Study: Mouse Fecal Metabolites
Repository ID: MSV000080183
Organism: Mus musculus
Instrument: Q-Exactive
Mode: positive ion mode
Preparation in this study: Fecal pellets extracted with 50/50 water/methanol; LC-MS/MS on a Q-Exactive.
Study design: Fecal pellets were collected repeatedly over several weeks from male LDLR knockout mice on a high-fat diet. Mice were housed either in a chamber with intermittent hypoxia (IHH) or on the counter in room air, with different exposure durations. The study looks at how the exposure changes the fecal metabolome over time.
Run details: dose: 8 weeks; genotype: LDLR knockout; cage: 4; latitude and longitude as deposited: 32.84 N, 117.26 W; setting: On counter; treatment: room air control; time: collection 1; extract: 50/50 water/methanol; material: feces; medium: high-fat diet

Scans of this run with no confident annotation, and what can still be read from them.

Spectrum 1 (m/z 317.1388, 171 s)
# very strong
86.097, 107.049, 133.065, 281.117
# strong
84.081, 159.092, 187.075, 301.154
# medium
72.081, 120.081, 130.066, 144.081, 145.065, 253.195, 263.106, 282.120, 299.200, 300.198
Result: Mass differences fit 2 H2O to 281.117, 3 H2O to 263.106. By mass alone: 144.081 C10H10N+, 130.066 C9H8N+, 120.081 C8H10N+, 86.097 C5H12N+, 84.081 C5H10N+, 72.081 C4H10N+. No formula scored well. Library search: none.

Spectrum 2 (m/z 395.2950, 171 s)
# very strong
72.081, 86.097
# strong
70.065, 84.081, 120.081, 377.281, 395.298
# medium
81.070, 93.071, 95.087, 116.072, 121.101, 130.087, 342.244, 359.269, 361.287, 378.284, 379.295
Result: By mass alone: 120.081 C8H10N+, 95.087 C7H11+, 93.071 C7H9+, 86.097 C5H12N+, 84.081 C5H10N+, 81.070 C6H9+, 72.081 C4H10N+, 70.065 C4H8N+. No formula scored well. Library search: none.

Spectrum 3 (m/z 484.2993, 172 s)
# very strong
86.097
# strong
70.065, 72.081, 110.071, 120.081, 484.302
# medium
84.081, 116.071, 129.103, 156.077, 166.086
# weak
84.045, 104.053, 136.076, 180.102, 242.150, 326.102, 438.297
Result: By mass alone: 120.081 C8H10N+, 116.071 C5H10NO2+, 86.097 C5H12N+, 84.081 C5H10N+, 84.045 C4H6NO+, 72.081 C4H10N+, 70.065 C4H8N+. Ranked ion formulas (unconfirmed): C28H42N3O2S+, score 0.28; C24H42N3O7+, score 0.19. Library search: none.

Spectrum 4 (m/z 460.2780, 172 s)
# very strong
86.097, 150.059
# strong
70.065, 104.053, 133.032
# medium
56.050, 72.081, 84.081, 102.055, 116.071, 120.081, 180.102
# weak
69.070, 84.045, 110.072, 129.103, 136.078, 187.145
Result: By mass alone: 120.081 C8H10N+, 116.071 C5H10NO2+, 102.055 C4H8NO2+, 86.097 C5H12N+, 84.081 C5H10N+, 84.045 C4H6NO+, 72.081 C4H10N+, 70.065 C4H8N+, 69.070 C5H9+, 56.050 C3H6N+. No formula scored well. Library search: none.

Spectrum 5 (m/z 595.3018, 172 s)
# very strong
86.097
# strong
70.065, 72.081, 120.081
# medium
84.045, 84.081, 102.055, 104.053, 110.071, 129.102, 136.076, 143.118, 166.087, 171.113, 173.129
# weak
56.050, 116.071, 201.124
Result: By mass alone: 120.081 C8H10N+, 116.071 C5H10NO2+, 102.055 C4H8NO2+, 86.097 C5H12N+, 84.081 C5H10N+, 84.045 C4H6NO+, 72.081 C4H10N+, 70.065 C4H8N+, 56.050 C3H6N+. No formula scored well. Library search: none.

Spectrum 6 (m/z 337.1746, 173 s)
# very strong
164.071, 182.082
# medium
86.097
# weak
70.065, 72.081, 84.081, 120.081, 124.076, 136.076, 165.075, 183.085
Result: C17H25N2O5+; most likely C17H24N2O5 as [M+H]+. No structure assigned. A better scan would help confirm this.
Annotated peaks: 182.082 C9H12NO3+; 164.071 C9H10NO2+; 136.076 C8H10NO+; 124.076 C7H10NO+; 120.081 C8H10N+; 86.097 C5H12N+; 84.081 C5H10N+; 72.081 C4H10N+; 70.065 C4H8N+

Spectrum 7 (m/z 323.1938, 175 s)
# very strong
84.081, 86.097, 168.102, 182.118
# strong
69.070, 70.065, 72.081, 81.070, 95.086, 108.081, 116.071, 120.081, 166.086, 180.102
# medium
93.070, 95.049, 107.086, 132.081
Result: Tentative composition C17H27N2O4+. This ion alone may not settle the call.
Annotated peaks: 182.118 C10H16NO2+; 180.102 C10H14NO2+; 168.102 C9H14NO2+; 166.086 C9H12NO2+; 132.081 C9H10N+; 120.081 C8H10N+; 116.071 C5H10NO2+; 108.081 C7H10N+; 107.086 C8H11+; 95.086 C7H11+; 95.049 C6H7O+; 93.070 C7H9+; 86.097 C5H12N+; 84.081 C5H10N+; 81.070 C6H9+; 72.081 C4H10N+; 70.065 C4H8N+; 69.070 C5H9+

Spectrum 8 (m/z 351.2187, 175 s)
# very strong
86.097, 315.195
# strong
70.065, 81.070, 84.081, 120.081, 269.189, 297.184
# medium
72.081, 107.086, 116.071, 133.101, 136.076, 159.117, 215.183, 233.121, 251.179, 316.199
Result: By mass alone: 159.117 C12H15+, 133.101 C10H13+, 120.081 C8H10N+, 116.071 C5H10NO2+, 107.086 C8H11+, 86.097 C5H12N+, 84.081 C5H10N+, 81.070 C6H9+, 72.081 C4H10N+, 70.065 C4H8N+. No formula scored well. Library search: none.

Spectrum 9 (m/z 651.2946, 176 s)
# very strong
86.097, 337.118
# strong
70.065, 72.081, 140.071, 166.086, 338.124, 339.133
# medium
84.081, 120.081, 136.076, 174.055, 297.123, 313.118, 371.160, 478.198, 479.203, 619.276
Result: By mass alone: 120.081 C8H10N+, 86.097 C5H12N+, 84.081 C5H10N+, 72.081 C4H10N+, 70.065 C4H8N+. No formula scored well. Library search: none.

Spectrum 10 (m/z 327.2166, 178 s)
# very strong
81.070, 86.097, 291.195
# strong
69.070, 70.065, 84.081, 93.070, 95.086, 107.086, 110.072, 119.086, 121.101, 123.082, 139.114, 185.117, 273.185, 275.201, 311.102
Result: Mass differences fit 2 H2O to 291.195, 3 H2O to 273.185. By mass alone: 119.086 C9H11+, 107.086 C8H11+, 95.086 C7H11+, 93.070 C7H9+, 86.097 C5H12N+, 84.081 C5H10N+, 81.070 C6H9+, 70.065 C4H8N+, 69.070 C5H9+. No formula scored well. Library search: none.

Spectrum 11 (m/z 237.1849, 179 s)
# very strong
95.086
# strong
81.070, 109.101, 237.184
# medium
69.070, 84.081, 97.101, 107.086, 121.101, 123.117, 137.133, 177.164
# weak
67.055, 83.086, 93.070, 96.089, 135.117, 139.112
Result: Mass differences fit C2H4O2 to 177.164. By mass alone: 137.133 C10H17+, 135.117 C10H15+, 123.117 C9H15+, 109.101 C8H13+, 107.086 C8H11+, 97.101 C7H13+, 95.086 C7H11+, 93.070 C7H9+, 83.086 C6H11+, 81.070 C6H9+, 69.070 C5H9+, 67.055 C5H7+. No formula scored well. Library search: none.

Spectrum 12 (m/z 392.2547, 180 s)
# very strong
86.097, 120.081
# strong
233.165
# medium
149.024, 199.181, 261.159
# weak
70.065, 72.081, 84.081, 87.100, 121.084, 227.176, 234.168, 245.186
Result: [M+H]+ of C21H33N3O4; a weak lead is Leu-Ile-Phe, CCC(C)C(NC(=O)C(N)CC(C)C)C(=O)NC(Cc1ccccc1)C(=O)O or something close to it.
Annotated peaks: 261.159 C15H21N2O2+; 245.186 C12H25N2O3+; 233.165 C14H21N2O+; 227.176 C12H23N2O2+; 199.181 C11H23N2O+; 149.024 C8H5O3+; 120.081 C8H10N+; 86.097 C5H12N+; 84.081 C5H10N+; 72.081 C4H10N+; 70.065 C4H8N+
Possible structures for C21H33N3O4 [M+H]+ (probability): 0.14 Leu-Leu-Phe, CC(C)CC(N)C(=O)NC(CC(C)C)C(=O)NC(Cc1ccccc1)C(=O)O; 0.05 Ile-Leu-Phe, CCC(C)C(N)C(=O)NC(CC(C)C)C(=O)NC(Cc1ccccc1)C(=O)O; 0.04 Ile-Ile-Phe, CCC(C)C(N)C(=O)NC(C(=O)NC(Cc1ccccc1)C(=O)O)C(C)CC; 0.03 Leu-Ile-Phe, CCC(C)C(NC(=O)C(N)CC(C)C)C(=O)NC(Cc1ccccc1)C(=O)O; 0.74 other

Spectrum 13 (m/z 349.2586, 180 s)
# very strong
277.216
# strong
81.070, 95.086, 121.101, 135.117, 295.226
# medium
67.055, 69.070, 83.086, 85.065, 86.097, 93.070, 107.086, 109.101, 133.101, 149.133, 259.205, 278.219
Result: Mass differences fit 3 H2O to 295.226. By mass alone: 149.133 C11H17+, 135.117 C10H15+, 133.101 C10H13+, 109.101 C8H13+, 107.086 C8H11+, 95.086 C7H11+, 93.070 C7H9+, 86.097 C5H12N+, 83.086 C6H11+, 81.070 C6H9+, 69.070 C5H9+, 67.055 C5H7+. No formula scored well. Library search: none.

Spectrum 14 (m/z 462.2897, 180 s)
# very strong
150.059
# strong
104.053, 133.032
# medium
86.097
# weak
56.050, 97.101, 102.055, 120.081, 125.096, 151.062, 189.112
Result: Tentative composition C23H44NO6S+.
Annotated peaks: 189.112 C9H17O4+; 150.059 C5H12NO2S+; 133.032 C5H9O2S+; 125.096 C8H13O+; 120.081 C8H10N+; 104.053 C4H10NS+; 102.055 C4H8NO2+; 97.101 C7H13+; 86.097 C5H12N+; 56.050 C3H6N+

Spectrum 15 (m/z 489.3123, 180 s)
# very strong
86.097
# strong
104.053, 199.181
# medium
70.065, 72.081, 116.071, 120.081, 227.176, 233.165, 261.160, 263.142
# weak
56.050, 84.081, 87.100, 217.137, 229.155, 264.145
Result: Tentative composition C23H45N4O5S+.
Annotated peaks: 261.160 C15H21N2O2+; 233.165 C14H21N2O+; 229.155 C11H21N2O3+; 227.176 C12H23N2O2+; 217.137 C10H21N2OS+; 199.181 C11H23N2O+; 120.081 C8H10N+; 116.071 C5H10NO2+; 104.053 C4H10NS+; 86.097 C5H12N+; 84.081 C5H10N+; 72.081 C4H10N+; 70.065 C4H8N+; 56.050 C3H6N+

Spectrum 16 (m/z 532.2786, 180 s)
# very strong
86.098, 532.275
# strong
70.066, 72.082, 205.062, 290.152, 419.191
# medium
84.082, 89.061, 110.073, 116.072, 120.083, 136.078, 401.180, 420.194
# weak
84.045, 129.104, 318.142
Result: Tentative composition C26H38N5O7+. The call may need more than this one scan.
Annotated peaks: 532.275 precursor; 419.191 C20H27N4O6+; 401.180 C20H25N4O5+; 318.142 C11H20N5O6+; 205.062 C10H9N2O3+; 86.098 C5H12N+; 84.082 C5H10N+; 84.045 C4H6NO+; 72.082 C4H10N+; 70.066 C4H8N+

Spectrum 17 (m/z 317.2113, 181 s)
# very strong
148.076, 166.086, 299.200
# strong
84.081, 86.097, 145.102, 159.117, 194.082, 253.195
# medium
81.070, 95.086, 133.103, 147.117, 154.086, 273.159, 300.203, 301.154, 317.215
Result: Mass differences fit H2O to 299.200, CH2O2 + H2O to 253.195. By mass alone: 159.117 C12H15+, 147.117 C11H15+, 145.102 C11H13+, 95.086 C7H11+, 86.097 C5H12N+, 84.081 C5H10N+, 81.070 C6H9+. No formula scored well. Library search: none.

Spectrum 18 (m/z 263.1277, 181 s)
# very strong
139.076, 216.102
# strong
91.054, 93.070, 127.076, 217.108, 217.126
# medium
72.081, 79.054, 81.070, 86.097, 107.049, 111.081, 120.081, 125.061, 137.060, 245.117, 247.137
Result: Mass differences fit H2O to 245.117. By mass alone: 120.081 C8H10N+, 93.070 C7H9+, 91.054 C7H7+, 86.097 C5H12N+, 81.070 C6H9+, 79.054 C6H7+, 72.081 C4H10N+. No formula scored well. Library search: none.

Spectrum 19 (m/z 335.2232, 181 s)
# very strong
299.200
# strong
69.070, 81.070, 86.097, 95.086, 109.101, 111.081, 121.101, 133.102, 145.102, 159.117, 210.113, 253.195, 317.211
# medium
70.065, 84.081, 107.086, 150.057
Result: By mass alone: 159.117 C12H15+, 145.102 C11H13+, 133.102 C10H13+, 109.101 C8H13+, 107.086 C8H11+, 95.086 C7H11+, 86.097 C5H12N+, 84.081 C5H10N+, 81.070 C6H9+, 70.065 C4H8N+, 69.070 C5H9+. No formula scored well. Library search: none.

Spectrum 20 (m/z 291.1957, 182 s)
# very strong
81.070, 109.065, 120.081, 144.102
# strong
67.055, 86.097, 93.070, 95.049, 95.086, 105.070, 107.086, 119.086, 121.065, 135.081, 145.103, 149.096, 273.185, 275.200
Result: Mass differences fit H2O to 273.185. By mass alone: 119.086 C9H11+, 107.086 C8H11+, 105.070 C8H9+, 95.086 C7H11+, 93.070 C7H9+, 86.097 C5H12N+, 81.070 C6H9+, 67.055 C5H7+. No formula scored well. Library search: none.

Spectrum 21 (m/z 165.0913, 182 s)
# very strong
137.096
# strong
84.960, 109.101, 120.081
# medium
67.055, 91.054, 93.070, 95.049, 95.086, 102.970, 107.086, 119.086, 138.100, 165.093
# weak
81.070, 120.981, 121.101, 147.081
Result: Mass differences fit CO to 137.096, CH2O2 to 119.086. By mass alone: 120.081 C8H10N+, 119.086 C9H11+, 109.101 C8H13+, 107.086 C8H11+, 95.086 C7H11+, 93.070 C7H9+, 91.054 C7H7+, 81.070 C6H9+, 67.055 C5H7+. No formula scored well. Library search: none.

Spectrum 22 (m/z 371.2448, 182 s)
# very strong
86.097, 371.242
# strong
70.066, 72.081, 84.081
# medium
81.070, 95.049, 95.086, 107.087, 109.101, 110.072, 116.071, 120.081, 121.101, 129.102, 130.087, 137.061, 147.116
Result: By mass alone: 120.081 C8H10N+, 116.071 C5H10NO2+, 109.101 C8H13+, 107.087 C8H11+, 95.086 C7H11+, 86.097 C5H12N+, 84.081 C5H10N+, 81.070 C6H9+, 72.081 C4H10N+, 70.066 C4H8N+. No formula scored well. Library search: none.

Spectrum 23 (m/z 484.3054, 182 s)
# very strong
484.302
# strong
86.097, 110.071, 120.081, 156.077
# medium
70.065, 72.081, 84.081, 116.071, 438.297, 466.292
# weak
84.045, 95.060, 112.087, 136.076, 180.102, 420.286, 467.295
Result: Tentative composition C24H42N3O7+. A better scan would help confirm this.
Annotated peaks: 484.302 precursor; 466.292 C24H40N3O6+ (H2O lost); 438.297 C23H40N3O5+ (CH2O2 lost); 420.286 C23H38N3O4+ (CH2O2 + H2O lost); 180.102 C10H14NO2+; 156.077 C6H10N3O2+; 136.076 C8H10NO+; 120.081 C8H10N+; 116.071 C5H10NO2+; 112.087 C5H10N3+; 110.071 C5H8N3+; 95.060 C5H7N2+; 86.097 C5H12N+; 84.081 C5H10N+; 84.045 C4H6NO+; 72.081 C4H10N+; 70.065 C4H8N+

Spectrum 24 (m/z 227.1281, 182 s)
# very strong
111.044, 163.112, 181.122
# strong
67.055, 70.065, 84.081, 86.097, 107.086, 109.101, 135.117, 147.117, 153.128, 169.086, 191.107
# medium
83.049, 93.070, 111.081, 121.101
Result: Mass differences fit 2 H2O to 191.107, CH2O2 to 181.122, CH2O2 + H2O to 163.112, C2H2O3 to 153.128. By mass alone: 147.117 C11H15+, 135.117 C10H15+, 109.101 C8H13+, 107.086 C8H11+, 93.070 C7H9+, 86.097 C5H12N+, 84.081 C5H10N+, 70.065 C4H8N+, 67.055 C5H7+. No formula scored well. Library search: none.

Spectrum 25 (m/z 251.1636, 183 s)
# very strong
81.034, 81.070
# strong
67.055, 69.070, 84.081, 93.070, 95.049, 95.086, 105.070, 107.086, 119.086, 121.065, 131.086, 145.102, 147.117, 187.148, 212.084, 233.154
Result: Mass differences fit H2O to 233.154, CH2O2 + H2O to 187.148. By mass alone: 147.117 C11H15+, 145.102 C11H13+, 131.086 C10H11+, 119.086 C9H11+, 107.086 C8H11+, 105.070 C8H9+, 95.086 C7H11+, 93.070 C7H9+, 84.081 C5H10N+, 81.070 C6H9+, 69.070 C5H9+, 67.055 C5H7+. No formula scored well. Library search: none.
